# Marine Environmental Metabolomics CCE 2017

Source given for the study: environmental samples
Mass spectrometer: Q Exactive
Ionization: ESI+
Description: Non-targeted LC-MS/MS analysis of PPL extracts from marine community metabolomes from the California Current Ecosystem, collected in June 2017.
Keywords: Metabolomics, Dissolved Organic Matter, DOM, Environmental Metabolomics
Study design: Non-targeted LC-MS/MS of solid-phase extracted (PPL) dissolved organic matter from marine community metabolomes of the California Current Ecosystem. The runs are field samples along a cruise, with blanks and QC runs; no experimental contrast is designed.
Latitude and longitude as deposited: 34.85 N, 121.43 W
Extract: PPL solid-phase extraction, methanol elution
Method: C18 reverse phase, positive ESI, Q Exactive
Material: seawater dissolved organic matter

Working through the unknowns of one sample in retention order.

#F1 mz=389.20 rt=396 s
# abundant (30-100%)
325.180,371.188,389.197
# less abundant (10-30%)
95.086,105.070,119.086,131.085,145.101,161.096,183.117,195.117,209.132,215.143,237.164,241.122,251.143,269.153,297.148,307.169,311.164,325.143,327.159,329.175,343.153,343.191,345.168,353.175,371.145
Reads as metal adduct ion.

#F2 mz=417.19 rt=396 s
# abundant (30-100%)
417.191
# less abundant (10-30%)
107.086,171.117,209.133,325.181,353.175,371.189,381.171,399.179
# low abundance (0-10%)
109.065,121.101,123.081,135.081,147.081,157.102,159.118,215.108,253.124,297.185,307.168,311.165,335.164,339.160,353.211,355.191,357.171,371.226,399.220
Fragments with one fitting formula: 171.117 C13H15+, 135.081 C9H11O+, 123.081 C8H11O+, 121.101 C9H13+, 109.065 C7H9O+, 107.086 C8H11+.

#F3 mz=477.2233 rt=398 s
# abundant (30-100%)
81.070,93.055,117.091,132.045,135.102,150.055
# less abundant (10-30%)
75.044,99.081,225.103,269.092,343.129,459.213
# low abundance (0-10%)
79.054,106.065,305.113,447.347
Fragments with one fitting formula: 135.102 C6H15O3+, 117.091 C6H13O2+, 106.065 C7H8N+, 99.081 C6H11O+, 93.055 C3H9O3+, 81.070 C6H9+, 75.044 C3H7O2+.

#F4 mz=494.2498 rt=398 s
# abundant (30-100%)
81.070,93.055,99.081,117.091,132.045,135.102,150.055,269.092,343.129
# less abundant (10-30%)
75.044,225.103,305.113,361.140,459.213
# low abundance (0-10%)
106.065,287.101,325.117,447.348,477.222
Fragments with one fitting formula: 135.102 C6H15O3+, 117.091 C6H13O2+, 106.065 C7H8N+, 99.081 C6H11O+, 93.055 C3H9O3+, 81.070 C6H9+, 75.044 C3H7O2+.

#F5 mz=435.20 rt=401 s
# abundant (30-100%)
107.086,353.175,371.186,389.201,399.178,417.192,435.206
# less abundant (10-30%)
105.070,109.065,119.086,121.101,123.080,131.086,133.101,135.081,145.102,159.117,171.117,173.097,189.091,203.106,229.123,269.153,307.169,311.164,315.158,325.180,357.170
Fragments with one fitting formula: 171.117 C13H15+, 159.117 C12H15+, 135.081 C9H11O+, 133.101 C10H13+, 131.086 C10H11+, 123.080 C8H11O+, 121.101 C9H13+, 119.086 C9H11+, 109.065 C7H9O+, 107.086 C8H11+, 105.070 C8H9+.

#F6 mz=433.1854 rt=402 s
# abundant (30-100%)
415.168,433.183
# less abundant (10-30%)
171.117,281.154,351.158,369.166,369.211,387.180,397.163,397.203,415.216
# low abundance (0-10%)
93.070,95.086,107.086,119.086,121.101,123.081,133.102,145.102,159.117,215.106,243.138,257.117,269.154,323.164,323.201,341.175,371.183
Fragments with one fitting formula: 171.117 C13H15+, 159.117 C12H15+, 133.102 C10H13+, 123.081 C8H11O+, 121.101 C9H13+, 119.086 C9H11+, 107.086 C8H11+, 95.086 C7H11+, 93.070 C7H9+.

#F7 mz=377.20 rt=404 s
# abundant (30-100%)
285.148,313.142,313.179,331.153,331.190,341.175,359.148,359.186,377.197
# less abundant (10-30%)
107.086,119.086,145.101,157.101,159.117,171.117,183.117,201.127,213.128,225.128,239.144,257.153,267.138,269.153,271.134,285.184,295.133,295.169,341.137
Probably not a sample metabolite as such: calcium adduct ion, CaC17H36NO3Cl+.

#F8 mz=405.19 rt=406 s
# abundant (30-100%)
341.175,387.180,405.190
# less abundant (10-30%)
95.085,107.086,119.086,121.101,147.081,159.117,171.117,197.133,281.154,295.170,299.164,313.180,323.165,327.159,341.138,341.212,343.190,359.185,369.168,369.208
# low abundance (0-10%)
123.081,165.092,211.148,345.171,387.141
Fragments with one fitting formula: 171.117 C13H15+, 159.117 C12H15+, 123.081 C8H11O+, 121.101 C9H13+, 119.086 C9H11+, 107.086 C8H11+, 95.085 C7H11+.

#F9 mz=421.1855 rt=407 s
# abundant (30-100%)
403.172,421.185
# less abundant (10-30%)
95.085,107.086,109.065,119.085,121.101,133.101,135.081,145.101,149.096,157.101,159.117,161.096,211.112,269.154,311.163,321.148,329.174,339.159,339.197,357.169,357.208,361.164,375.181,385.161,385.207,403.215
Fragments with one fitting formula: 159.117 C12H15+, 149.096 C10H13O+, 135.081 C9H11O+, 133.101 C10H13+, 121.101 C9H13+, 119.085 C9H11+, 109.065 C7H9O+, 107.086 C8H11+, 95.085 C7H11+.

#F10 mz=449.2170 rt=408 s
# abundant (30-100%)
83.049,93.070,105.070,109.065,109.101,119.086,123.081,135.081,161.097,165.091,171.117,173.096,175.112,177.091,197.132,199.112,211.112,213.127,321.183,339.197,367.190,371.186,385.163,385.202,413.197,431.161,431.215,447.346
Fragments with one fitting formula: 171.117 C13H15+, 165.091 C10H13O2+, 135.081 C9H11O+, 123.081 C8H11O+, 119.086 C9H11+, 109.101 C8H13+, 109.065 C7H9O+, 105.070 C8H9+, 93.070 C7H9+, 83.049 C5H7O+.

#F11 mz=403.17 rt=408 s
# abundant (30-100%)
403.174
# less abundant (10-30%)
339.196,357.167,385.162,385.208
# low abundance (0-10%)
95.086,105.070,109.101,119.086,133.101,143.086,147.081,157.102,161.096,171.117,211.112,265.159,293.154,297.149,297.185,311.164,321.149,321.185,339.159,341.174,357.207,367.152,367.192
Probably not a sample metabolite as such: calcium adduct ion, CaC17H33NO5S+.

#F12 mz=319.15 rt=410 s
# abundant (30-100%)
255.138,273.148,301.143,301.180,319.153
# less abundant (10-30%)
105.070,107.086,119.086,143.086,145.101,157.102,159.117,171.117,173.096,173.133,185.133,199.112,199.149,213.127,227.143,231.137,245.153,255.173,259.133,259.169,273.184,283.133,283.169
Fragments with one fitting formula: 173.133 C13H17+, 159.117 C12H15+, 143.086 C11H11+, 119.086 C9H11+, 107.086 C8H11+, 105.070 C8H9+.

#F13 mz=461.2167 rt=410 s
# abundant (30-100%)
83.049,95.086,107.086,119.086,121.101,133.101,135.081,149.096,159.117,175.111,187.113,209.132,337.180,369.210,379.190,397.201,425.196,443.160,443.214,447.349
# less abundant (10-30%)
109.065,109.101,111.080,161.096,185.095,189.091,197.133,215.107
Fragments with one fitting formula: 159.117 C12H15+, 149.096 C10H13O+, 135.081 C9H11O+, 133.101 C10H13+, 121.101 C9H13+, 119.086 C9H11+, 111.080 C7H11O+, 109.101 C8H13+, 109.065 C7H9O+, 107.086 C8H11+, 95.086 C7H11+, 83.049 C5H7O+.

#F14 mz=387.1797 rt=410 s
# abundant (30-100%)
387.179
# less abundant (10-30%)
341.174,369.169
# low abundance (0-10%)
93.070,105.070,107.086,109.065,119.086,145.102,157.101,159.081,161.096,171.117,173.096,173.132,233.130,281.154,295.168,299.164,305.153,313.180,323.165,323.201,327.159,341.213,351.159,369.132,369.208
Fragments with one fitting formula: 171.117 C13H15+, 119.086 C9H11+, 109.065 C7H9O+, 107.086 C8H11+, 105.070 C8H9+, 93.070 C7H9+.

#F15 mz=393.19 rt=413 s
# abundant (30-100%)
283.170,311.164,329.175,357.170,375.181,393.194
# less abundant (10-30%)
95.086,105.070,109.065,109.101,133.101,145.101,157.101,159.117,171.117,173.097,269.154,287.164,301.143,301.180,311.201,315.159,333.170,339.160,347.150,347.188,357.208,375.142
Fragments with one fitting formula: 171.117 C13H15+, 159.117 C12H15+, 133.101 C10H13+, 109.101 C8H13+, 109.065 C7H9O+, 105.070 C8H9+, 95.086 C7H11+.
